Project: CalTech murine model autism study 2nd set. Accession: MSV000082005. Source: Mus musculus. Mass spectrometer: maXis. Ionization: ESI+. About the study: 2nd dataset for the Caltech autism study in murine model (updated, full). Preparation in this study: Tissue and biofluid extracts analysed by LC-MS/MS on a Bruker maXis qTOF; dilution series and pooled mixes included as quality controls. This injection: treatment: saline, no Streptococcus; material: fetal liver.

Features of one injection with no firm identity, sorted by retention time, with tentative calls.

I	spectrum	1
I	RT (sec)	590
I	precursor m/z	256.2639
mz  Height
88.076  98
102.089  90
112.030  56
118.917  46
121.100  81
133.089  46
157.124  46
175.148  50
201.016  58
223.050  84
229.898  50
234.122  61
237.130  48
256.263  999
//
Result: Likely formula C16H33NO ([M+H]+, ion C16H34NO+).

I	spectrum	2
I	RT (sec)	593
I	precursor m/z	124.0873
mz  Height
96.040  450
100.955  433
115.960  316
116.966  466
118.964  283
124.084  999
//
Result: Best ion formula, uncertain: C6H10N3+.

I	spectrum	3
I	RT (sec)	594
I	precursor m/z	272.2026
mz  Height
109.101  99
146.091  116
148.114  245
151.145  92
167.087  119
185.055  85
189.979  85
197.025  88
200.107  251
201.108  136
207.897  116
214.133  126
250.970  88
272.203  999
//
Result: By mass alone: 148.114 C10H14N+, 109.101 C8H13+.

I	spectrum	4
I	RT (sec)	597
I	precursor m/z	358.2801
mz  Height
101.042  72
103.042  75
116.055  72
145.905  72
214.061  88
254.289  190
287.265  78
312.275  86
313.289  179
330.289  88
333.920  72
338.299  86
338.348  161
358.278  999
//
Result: Mass differences fit CH2O2 to 312.275.

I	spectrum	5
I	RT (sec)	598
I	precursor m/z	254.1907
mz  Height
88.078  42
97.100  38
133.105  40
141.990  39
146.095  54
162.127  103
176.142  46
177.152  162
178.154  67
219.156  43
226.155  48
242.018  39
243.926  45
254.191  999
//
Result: Best ion formula, uncertain: C18H24N+.

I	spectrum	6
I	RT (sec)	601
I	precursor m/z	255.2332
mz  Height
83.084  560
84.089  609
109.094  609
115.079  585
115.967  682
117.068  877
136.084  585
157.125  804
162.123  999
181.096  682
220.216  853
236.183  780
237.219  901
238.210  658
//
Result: Best ion formula, uncertain: C16H31O2+.

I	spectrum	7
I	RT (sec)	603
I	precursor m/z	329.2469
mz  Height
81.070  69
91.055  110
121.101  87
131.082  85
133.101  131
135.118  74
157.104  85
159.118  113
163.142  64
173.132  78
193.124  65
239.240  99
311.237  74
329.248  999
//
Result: The ion is C22H33O2+.

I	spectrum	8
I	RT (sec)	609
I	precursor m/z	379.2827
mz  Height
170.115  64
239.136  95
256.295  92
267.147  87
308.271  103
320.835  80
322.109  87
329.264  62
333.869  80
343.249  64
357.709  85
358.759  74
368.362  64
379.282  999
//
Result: The ion is C21H40NaO4+. Another ion of the same compound would help confirm this.

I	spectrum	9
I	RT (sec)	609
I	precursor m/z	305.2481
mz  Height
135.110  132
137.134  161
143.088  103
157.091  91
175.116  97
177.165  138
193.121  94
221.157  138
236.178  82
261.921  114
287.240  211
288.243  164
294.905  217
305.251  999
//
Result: The ion is C20H33O2+.

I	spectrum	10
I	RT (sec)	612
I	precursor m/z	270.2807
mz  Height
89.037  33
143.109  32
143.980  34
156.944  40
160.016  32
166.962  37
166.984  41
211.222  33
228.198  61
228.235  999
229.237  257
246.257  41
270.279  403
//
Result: Best ion formula, uncertain: C17H36NO+. A better scan would help confirm this. Much of the strong signal is not assigned to this ion.

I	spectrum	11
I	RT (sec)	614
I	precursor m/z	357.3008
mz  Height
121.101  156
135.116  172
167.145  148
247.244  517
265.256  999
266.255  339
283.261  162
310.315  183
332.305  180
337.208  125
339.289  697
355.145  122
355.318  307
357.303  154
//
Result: The ion is C21H41O4+. Much of the strong signal is not assigned to this ion.

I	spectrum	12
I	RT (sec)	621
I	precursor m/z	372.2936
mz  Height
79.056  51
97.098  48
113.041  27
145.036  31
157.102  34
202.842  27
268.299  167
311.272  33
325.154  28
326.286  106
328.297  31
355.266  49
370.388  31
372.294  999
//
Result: Best ion formula, uncertain: C21H42NO2S+. A better scan would help confirm this.

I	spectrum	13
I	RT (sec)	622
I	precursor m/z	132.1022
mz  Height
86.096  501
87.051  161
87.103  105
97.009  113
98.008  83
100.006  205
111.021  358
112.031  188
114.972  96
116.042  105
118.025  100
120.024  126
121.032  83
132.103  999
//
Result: Likely formula C6H13NO2 ([M+H]+, ion C6H14NO2+).

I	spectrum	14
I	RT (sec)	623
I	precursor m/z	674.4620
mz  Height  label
163.113  297  C11H15O+
184.074  231  C9H12O4+•
219.178  400
267.123  999  C14H19O5+
323.188  994
324.191  215
415.176  190
433.178  188
471.242  260
527.312  185
545.306  668
546.312  200
601.380  124
674.464  300  precursor
//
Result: The ion is C39H64NO8+. Class: Benzene and substituted derivatives. A better scan would help confirm this.

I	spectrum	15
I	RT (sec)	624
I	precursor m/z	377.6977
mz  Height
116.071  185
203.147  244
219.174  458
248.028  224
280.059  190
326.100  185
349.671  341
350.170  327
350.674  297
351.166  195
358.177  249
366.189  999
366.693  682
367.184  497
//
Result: By mass alone: 116.071 C5H10NO2+.

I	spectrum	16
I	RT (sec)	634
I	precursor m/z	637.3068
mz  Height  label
87.913  32
147.116  42  C11H15+
163.016  36  C5H8O4P+
168.067  33
175.016  59  C6H8O4P+
337.025  235
393.088  172  C15H23O8P2+
525.189  126
526.187  37
527.170  39
581.243  428  C29H43O8P2+ (C4H8 lost)
582.246  170
635.357  53
637.308  999  precursor
//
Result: Best ion formula, uncertain: C33H51O8P2+.
Possible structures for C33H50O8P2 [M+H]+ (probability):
- CC(C)(C)c1ccc(OP2(=O)OCC3(CO2)COP(=O)(Oc2ccc(C(C)(C)C)cc2C(C)(C)C)OC3)c(C(C)(C)C)c1 (0.26)
- none of these (0.74)

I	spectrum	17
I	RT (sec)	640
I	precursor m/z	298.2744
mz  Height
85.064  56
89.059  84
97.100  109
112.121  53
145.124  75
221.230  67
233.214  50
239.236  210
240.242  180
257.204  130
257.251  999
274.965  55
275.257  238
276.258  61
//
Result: The ion is C18H36NO2+. A better scan would help confirm this. Much of the strong signal is not assigned to this ion.

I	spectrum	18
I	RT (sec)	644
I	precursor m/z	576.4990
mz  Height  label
184.080  38
203.144  64  C14H19O+
218.855  48
219.174  335  C15H23O+
259.177  38
298.233  44
298.311  292  C19H40NO+
299.322  71
409.145  46
424.302  41
514.119  37
573.333  53
574.359  57
576.501  999  precursor
//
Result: Best ion formula, uncertain: C36H66NO4+.

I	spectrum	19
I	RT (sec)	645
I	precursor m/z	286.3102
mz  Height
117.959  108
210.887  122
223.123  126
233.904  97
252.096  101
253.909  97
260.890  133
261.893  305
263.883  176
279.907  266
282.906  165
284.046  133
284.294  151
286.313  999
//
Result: Best ion formula, uncertain: C18H40NO+. A better scan would help confirm this. Much of the strong signal is not assigned to this ion.

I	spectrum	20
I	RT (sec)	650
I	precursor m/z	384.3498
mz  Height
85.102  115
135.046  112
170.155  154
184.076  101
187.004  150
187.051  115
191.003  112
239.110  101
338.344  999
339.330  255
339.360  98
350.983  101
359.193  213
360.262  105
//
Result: Best ion formula, uncertain: C23H46NO3+.

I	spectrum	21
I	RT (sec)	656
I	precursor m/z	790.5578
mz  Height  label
104.109  30
184.074  999  C5H15NO4P+
185.075  34
772.559  37
788.530  45
790.560  370  precursor
//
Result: Probably PC 34:2;O2, C42H80NO10P, as [M+H]+. A better scan would help confirm this.

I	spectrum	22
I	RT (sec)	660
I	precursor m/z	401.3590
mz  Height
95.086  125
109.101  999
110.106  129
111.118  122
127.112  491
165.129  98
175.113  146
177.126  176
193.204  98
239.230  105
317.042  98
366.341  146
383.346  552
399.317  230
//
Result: Mass differences fit H2O to 383.346. By mass alone: 111.118 C8H15+, 95.086 C7H11+.

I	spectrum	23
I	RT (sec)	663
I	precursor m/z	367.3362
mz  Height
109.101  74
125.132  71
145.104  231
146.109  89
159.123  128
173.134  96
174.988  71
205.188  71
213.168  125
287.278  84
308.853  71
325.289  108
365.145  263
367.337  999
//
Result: The ion is C27H43+. A better scan would help confirm this.

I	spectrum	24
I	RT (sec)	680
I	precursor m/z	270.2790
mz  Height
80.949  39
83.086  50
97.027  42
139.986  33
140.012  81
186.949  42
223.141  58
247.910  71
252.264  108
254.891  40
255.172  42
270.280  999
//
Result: Best ion formula, uncertain: C17H36NO+.

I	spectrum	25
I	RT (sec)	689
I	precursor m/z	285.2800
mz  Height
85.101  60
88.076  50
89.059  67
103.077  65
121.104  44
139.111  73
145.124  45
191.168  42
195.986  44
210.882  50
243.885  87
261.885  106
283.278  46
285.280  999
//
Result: Best ion formula, uncertain: C18H37O2+.

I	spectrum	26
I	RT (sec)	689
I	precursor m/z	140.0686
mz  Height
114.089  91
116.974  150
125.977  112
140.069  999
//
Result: The ion is C5H11NNaO2+. Another ion of the same compound would help confirm this.

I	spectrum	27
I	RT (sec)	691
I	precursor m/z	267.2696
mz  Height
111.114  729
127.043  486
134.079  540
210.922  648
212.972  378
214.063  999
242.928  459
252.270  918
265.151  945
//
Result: Best ion formula, uncertain: C18H35O+. A better scan would help confirm this. Much of the strong signal is not assigned to this ion.

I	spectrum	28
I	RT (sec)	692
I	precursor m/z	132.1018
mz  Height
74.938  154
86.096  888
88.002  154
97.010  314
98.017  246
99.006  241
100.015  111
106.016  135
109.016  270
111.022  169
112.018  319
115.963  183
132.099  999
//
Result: Mass differences fit CH2O2 to 86.096. By mass alone: 86.096 C5H12N+.

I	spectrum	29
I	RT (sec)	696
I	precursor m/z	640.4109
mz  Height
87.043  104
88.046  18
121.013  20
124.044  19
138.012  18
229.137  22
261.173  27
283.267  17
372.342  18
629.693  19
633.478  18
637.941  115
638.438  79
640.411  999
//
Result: By mass alone: 87.043 C4H7O2+.
